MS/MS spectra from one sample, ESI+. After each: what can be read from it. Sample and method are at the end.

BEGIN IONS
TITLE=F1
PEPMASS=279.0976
57.0709 5
68.0505 6
86.0611 16
91.0553 6
103.0557 5
108.0458 5
120.0824 86
124.0887 6
132.0673 63 C8H8N2+•
149.0253 100
201.0488 19
204.0471 9
219.0599 29
279.0965 75 precursor
END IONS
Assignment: Best ion formula, uncertain: C13H15N2O5+. The call may need more than this one scan. Estimated probability 0.74. RT 3.0 min.

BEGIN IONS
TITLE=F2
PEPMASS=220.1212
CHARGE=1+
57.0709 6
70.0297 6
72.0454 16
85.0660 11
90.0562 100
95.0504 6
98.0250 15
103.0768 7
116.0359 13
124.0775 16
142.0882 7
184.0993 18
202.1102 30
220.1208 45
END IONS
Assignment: Precursor loses H2O to 202.1102, 2 H2O to 184.0993. RT 3.0 min.

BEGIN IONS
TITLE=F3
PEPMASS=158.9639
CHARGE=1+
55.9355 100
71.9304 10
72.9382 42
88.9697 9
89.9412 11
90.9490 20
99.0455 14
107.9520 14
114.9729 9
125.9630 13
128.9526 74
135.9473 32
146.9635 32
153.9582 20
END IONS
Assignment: Reads as inorganic or metal-containing ion. Estimated probability 0.80. RT 3.0 min.

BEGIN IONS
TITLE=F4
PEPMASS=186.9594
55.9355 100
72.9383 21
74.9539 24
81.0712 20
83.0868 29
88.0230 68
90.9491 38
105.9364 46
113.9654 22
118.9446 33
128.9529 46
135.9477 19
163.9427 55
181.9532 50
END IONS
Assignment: Reads as inorganic or metal-containing ion. Estimated probability 0.80. RT 3.0 min.

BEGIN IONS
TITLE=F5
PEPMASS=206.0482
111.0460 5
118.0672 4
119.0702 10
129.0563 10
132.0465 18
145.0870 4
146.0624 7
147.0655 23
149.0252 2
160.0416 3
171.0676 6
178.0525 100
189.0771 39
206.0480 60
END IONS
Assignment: Precursor loses CO to 178.0525. Fragments with one fitting formula: 119.0702 C5H11O3+. RT 3.0 min.

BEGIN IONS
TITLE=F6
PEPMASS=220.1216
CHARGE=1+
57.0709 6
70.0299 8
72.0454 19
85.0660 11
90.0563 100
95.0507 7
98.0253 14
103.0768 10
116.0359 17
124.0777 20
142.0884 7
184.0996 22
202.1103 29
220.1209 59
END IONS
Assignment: Precursor loses H2O to 202.1103, 2 H2O to 184.0996. RT 3.0 min.

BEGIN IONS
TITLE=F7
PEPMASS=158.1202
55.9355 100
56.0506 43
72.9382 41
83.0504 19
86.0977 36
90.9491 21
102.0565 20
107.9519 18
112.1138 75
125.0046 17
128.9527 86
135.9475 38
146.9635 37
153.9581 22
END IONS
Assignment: Precursor loses CH2O2 to 112.1138, C4H8 to 102.0565. RT 3.0 min.

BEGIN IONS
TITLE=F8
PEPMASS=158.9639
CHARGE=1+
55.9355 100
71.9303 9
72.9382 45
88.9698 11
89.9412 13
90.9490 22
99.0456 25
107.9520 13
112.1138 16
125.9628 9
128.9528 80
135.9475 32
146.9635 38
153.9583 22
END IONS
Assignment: Reads as inorganic or metal-containing ion. Estimated probability 0.80. RT 3.1 min.

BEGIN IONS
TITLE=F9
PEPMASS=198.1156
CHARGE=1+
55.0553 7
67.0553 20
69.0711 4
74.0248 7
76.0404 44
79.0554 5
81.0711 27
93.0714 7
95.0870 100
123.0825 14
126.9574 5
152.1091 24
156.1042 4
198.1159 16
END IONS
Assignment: Precursor loses CH2O2 to 152.1091, C2H5NO2 to 123.0825. RT 3.1 min.

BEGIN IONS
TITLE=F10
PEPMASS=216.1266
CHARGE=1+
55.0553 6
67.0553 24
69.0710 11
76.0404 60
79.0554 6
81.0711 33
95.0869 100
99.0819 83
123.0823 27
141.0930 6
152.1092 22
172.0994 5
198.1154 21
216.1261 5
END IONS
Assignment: Precursor loses H2O to 198.1154, CH2O2 + H2O to 152.1092. RT 3.1 min.

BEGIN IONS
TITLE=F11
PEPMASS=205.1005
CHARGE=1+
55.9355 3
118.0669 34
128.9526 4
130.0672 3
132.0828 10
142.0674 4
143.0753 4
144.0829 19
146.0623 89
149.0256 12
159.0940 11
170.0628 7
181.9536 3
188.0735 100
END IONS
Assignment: Precursor loses NH3 to 188.0735, CH2O2 to 159.0940. RT 3.1 min.

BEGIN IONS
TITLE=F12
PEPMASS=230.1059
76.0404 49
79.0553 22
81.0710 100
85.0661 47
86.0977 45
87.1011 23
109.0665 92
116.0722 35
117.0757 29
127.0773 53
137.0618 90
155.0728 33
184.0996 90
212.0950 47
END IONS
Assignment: Precursor loses H2O to 212.0950, CH2O2 to 184.0996, C2H5NO2 to 155.0728. RT 3.1 min.

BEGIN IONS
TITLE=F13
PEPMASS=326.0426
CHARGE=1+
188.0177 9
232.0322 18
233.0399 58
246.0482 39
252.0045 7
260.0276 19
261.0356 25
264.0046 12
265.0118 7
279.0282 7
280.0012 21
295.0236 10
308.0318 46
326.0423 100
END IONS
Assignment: Precursor loses H2O to 308.0318, C2H6O to 280.0012. RT 3.1 min.

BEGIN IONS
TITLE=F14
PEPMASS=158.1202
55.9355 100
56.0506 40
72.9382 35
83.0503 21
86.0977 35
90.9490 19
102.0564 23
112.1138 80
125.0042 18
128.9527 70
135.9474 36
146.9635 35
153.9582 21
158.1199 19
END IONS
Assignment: Precursor loses CH2O2 to 112.1138, C4H8 to 102.0564. RT 3.1 min.

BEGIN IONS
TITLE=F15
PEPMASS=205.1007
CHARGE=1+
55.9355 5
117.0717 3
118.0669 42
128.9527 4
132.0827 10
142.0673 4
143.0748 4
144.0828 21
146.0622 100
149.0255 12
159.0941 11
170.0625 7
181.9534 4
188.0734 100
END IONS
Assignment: Precursor loses NH3 to 188.0734, CH2O2 to 159.0941. RT 3.1 min.

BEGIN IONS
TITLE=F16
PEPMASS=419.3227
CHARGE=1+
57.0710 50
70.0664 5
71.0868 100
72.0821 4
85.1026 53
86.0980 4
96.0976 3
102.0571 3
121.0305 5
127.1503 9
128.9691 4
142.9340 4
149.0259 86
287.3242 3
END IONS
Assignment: Best ion formula, uncertain: C20H43N4O5+. Another ion of the same compound would help confirm this. RT 3.2 min.

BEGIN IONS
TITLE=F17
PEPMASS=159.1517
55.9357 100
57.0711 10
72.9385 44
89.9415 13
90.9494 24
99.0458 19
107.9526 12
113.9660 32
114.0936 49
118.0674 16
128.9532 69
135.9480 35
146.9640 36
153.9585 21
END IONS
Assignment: Reads as inorganic or metal-containing ion. Estimated probability 0.80. RT 3.2 min.

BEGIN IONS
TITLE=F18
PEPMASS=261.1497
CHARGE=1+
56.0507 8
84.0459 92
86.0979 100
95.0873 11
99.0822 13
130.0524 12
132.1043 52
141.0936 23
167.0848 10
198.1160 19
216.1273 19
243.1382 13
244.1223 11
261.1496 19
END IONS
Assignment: Precursor loses NH3 to 244.1223, H2O to 243.1382, CH3NO to 216.1273. RT 3.2 min.

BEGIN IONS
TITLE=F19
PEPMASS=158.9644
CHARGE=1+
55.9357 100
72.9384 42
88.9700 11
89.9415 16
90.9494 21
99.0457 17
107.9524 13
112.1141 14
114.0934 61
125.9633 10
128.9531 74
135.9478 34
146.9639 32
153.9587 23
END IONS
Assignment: Reads as inorganic or metal-containing ion. Estimated probability 0.80. RT 3.2 min.

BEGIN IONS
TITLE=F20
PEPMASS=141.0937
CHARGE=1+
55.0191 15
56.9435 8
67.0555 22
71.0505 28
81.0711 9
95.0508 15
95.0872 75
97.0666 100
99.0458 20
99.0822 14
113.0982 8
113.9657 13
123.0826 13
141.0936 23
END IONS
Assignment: Precursor loses C2H2O to 99.0822, C3H6 to 99.0458, CH2O2 to 95.0872, C2H6O to 95.0508. RT 3.2 min.

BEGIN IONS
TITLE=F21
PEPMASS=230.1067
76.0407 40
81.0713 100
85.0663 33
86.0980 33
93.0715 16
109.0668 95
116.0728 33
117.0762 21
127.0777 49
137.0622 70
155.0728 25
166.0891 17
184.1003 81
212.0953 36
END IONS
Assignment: Precursor loses H2O to 212.0953, CH2O2 to 184.1003. RT 3.2 min.

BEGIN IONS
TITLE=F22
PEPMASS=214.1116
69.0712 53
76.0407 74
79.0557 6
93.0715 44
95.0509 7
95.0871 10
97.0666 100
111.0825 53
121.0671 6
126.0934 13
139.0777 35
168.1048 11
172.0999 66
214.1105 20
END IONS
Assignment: Precursor loses C2H2O to 172.0999, CH2O2 to 168.1048. RT 3.2 min.

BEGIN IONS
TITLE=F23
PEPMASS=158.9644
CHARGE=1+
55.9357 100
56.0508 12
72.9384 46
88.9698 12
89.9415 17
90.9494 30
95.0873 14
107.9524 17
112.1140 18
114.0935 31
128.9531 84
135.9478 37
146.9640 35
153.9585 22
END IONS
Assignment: Reads as inorganic or metal-containing ion. Estimated probability 0.80. RT 3.3 min.

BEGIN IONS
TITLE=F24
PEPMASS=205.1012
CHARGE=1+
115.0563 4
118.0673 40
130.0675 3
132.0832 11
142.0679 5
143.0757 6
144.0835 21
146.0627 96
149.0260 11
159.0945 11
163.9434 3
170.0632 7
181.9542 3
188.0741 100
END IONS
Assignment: Precursor loses NH3 to 188.0741, CH2O2 to 159.0945. RT 3.3 min.

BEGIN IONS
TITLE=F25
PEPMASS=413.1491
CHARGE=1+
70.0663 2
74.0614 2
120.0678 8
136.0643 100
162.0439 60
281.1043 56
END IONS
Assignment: Reads as metal adduct ion. Estimated probability 0.58. RT 3.3 min.

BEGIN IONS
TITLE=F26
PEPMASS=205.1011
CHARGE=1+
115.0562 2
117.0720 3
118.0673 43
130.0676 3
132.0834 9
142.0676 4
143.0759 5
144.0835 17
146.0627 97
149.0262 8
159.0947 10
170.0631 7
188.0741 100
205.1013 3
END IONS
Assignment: Precursor loses NH3 to 188.0741, CH2O2 to 159.0947. RT 3.3 min.

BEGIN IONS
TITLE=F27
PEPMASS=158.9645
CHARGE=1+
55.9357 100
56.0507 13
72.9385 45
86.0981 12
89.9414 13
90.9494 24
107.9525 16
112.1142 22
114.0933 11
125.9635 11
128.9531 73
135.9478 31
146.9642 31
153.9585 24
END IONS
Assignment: Reads as inorganic or metal-containing ion. Estimated probability 0.80. RT 3.3 min.

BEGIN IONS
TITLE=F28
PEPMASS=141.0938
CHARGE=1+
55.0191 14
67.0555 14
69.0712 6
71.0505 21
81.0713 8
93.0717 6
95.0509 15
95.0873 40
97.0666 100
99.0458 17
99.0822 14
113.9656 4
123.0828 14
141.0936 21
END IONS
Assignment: Precursor loses H2O to 123.0828, C3H6 to 99.0458, CH2O2 to 95.0873, C2H6O to 95.0509. RT 3.3 min.

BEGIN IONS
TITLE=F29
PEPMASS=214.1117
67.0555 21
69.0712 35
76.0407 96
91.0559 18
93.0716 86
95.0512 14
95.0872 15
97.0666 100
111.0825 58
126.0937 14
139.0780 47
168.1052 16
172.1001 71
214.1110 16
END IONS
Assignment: Precursor loses C2H2O to 172.1001, CH2O2 to 168.1052. RT 3.4 min.

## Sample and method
Organism: Mus musculus
Mass spectrometer: Q Exactive
Dataset: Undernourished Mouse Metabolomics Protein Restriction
